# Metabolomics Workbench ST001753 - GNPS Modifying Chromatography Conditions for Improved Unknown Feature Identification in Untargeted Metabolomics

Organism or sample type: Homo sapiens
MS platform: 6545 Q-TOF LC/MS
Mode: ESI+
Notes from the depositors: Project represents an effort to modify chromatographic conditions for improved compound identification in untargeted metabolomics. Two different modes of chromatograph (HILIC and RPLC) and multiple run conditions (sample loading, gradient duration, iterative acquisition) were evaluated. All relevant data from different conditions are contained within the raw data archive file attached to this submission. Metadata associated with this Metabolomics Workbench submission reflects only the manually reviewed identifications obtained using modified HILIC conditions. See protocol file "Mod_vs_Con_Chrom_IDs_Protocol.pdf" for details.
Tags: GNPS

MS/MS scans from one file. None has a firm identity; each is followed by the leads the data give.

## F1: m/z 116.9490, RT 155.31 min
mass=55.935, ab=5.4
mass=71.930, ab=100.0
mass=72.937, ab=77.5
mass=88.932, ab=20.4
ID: Reads as inorganic or metal-containing ion.

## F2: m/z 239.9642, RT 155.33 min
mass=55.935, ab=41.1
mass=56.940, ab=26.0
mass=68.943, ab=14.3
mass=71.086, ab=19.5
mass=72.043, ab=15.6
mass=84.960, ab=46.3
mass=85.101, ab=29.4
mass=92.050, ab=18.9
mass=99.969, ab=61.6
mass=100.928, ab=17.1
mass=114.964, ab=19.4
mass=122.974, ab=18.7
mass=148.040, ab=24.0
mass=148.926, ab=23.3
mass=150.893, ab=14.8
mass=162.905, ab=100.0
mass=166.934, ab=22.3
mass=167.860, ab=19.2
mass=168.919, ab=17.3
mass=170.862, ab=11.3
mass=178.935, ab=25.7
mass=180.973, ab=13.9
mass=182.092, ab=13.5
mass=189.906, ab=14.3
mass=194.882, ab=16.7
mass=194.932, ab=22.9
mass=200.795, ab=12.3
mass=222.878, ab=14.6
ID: No confident match or formula.

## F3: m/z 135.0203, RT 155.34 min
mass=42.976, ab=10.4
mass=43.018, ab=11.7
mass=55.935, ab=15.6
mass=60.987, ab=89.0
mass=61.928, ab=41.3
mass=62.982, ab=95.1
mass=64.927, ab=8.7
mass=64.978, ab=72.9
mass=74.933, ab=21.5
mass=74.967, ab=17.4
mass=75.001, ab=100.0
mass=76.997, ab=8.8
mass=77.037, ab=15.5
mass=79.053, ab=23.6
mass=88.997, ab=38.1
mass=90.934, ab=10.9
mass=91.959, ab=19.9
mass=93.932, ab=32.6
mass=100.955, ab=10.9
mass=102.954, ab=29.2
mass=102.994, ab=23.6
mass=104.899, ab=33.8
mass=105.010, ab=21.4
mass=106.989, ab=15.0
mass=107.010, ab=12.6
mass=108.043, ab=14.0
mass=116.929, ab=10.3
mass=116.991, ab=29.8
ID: Losses from the precursor: C2H4 to 106.989, CH2O to 105.010, CH4O to 102.994. Small ions: 43.018 C2H3O+.

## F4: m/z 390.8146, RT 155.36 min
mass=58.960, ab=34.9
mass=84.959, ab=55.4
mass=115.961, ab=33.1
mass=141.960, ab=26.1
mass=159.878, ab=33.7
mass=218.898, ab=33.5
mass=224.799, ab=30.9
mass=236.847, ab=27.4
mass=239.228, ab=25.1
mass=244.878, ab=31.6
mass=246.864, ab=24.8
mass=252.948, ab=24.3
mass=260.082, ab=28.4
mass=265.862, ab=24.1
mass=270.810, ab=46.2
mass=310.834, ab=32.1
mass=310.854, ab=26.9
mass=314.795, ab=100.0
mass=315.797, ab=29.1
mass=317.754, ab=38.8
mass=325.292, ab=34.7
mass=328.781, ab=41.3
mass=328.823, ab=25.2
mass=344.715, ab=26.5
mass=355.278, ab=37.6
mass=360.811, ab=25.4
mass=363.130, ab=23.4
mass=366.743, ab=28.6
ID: Unassigned.

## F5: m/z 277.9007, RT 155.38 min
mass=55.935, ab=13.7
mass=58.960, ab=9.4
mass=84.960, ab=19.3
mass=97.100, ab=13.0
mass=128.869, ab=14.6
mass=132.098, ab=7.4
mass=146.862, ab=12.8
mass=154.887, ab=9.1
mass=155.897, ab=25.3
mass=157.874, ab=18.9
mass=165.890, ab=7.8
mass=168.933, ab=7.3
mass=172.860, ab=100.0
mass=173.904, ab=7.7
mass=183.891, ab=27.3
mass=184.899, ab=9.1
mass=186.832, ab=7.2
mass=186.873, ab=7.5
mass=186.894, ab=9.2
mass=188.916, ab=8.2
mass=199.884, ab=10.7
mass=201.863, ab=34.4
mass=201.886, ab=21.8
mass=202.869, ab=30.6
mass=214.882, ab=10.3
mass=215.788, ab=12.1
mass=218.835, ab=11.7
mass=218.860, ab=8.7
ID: Losses from the precursor: C2H5NO2 to 202.869.

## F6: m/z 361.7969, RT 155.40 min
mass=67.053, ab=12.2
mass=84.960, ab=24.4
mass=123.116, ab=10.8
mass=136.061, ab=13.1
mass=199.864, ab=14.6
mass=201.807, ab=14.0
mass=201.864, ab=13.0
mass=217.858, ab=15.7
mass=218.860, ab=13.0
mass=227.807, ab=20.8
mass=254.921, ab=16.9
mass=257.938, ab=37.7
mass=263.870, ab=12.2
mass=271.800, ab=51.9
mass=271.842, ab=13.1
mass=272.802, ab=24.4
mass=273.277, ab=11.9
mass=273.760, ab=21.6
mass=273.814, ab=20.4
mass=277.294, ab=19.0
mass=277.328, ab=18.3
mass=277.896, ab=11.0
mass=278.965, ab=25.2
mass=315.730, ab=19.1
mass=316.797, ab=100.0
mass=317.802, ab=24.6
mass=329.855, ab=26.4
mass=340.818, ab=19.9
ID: Small ions: 123.116 C9H15+.

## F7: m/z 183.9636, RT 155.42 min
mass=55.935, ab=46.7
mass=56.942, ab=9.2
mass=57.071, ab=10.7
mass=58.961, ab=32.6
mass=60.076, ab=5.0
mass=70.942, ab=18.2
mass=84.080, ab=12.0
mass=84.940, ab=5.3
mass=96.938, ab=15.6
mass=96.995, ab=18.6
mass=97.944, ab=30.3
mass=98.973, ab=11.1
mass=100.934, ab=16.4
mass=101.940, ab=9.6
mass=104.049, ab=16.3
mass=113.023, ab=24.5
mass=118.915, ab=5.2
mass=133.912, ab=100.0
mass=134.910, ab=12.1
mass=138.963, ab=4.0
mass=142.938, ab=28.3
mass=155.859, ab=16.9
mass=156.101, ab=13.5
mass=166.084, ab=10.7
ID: Not annotated.

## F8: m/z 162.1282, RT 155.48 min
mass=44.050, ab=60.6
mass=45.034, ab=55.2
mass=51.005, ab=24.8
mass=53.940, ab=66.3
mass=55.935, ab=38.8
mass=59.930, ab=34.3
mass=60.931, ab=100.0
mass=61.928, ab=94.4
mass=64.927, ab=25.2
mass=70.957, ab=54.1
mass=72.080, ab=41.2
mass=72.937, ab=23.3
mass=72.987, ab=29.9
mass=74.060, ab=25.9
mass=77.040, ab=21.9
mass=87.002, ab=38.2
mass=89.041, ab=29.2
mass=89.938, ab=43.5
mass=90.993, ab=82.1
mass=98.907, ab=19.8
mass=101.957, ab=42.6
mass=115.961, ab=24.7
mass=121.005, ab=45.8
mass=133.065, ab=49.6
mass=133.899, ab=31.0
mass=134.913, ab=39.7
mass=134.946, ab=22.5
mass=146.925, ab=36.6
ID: Small ions: 44.050 C2H6N+.

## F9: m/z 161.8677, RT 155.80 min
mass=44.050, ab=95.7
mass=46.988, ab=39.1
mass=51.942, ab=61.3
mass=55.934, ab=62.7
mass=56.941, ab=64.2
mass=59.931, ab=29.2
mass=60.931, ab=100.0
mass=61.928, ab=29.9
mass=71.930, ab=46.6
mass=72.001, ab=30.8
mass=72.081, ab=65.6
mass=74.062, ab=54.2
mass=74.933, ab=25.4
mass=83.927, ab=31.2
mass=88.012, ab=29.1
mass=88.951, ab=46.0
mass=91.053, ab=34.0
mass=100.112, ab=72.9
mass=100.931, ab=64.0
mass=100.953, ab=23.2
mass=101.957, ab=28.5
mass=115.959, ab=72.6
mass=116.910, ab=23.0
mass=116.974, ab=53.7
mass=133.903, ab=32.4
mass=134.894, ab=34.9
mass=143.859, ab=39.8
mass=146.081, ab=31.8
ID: Unknown.

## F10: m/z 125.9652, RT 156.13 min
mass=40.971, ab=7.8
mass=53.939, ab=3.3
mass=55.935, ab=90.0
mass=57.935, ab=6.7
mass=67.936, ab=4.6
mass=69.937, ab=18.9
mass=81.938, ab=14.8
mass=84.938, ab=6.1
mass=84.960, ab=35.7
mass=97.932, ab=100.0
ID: Reads as inorganic or metal-containing ion.

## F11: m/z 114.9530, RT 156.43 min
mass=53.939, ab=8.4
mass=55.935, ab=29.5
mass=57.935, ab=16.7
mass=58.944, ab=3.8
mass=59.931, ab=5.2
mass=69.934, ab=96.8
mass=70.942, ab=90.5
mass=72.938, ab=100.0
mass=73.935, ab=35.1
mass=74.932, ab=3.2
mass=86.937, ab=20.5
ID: Reads as inorganic or metal-containing ion.

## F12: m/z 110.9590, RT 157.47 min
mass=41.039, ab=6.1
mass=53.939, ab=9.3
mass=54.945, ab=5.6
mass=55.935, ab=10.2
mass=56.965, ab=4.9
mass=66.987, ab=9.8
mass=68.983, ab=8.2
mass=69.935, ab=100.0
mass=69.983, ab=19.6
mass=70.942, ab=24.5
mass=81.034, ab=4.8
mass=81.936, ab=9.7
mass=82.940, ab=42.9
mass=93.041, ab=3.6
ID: Reads as inorganic or metal-containing ion.

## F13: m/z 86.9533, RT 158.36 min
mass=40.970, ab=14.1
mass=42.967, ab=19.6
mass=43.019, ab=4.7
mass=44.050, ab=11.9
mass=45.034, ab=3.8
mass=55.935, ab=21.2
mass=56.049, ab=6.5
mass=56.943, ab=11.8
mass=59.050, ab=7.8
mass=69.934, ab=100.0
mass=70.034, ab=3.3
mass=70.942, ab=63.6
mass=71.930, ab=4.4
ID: Losses from the precursor: CH2O to 56.943.

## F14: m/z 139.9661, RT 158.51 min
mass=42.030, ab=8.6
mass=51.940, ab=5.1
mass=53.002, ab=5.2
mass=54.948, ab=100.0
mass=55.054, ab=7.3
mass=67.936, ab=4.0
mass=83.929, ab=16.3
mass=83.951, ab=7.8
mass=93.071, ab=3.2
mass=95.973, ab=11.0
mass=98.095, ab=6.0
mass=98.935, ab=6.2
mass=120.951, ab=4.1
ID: No confident match or formula.

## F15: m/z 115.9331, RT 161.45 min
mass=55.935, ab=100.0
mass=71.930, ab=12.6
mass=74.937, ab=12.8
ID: Reads as inorganic or metal-containing ion.

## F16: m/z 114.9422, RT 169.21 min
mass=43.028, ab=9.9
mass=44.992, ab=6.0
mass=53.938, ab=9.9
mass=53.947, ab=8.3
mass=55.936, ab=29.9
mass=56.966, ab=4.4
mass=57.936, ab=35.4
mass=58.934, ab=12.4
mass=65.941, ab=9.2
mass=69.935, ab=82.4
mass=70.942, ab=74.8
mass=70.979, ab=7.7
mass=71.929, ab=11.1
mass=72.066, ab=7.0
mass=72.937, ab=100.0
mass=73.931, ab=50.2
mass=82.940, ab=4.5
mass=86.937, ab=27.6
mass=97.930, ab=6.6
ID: Reads as inorganic or metal-containing ion.

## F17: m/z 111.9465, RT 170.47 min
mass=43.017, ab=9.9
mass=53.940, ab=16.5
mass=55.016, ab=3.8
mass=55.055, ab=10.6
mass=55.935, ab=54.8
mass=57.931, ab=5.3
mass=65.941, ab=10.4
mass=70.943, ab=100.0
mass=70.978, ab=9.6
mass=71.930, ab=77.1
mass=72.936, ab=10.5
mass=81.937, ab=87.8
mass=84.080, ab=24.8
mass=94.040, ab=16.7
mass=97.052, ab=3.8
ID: Reads as inorganic or metal-containing ion.
